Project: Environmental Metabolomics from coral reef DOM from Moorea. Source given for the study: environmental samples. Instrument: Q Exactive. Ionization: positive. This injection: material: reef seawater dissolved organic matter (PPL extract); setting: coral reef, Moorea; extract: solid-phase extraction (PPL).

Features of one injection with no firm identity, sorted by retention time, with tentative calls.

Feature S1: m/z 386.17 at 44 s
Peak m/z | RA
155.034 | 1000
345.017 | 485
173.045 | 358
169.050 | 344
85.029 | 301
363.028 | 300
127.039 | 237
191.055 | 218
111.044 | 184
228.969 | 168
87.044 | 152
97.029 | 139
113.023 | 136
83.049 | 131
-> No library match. No confident formula. Fragments with one fitting formula: 173.045 C7H9O5+, 169.050 C8H9O4+, 155.034 C7H7O4+, 127.039 C6H7O3+, 113.023 C5H5O3+, 111.044 C6H7O2+, 97.029 C5H5O2+, 87.044 C4H7O2+, 85.029 C4H5O2+, 83.049 C5H7O+.

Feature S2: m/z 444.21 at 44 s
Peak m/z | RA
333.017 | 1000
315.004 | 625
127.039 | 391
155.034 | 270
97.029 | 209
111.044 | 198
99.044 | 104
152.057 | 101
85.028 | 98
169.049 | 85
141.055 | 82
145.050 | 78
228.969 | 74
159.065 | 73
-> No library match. No confident formula. Fragments with one fitting formula: 159.065 C7H11O4+, 155.034 C7H7O4+, 145.050 C6H9O4+, 127.039 C6H7O3+, 111.044 C6H7O2+, 99.044 C5H7O2+, 97.029 C5H5O2+, 85.028 C4H5O2+.

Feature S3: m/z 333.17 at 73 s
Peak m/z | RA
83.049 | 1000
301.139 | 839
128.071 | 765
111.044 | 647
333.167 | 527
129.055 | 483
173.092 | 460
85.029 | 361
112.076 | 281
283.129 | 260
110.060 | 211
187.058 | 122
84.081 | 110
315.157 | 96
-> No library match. No confident formula. Fragments with one fitting formula: 173.092 C7H13N2O3+, 129.055 C6H9O3+, 128.071 C6H10NO2+, 112.076 C6H10NO+, 111.044 C6H7O2+, 110.060 C6H8NO+, 85.029 C4H5O2+, 84.081 C5H10N+, 83.049 C5H7O+.
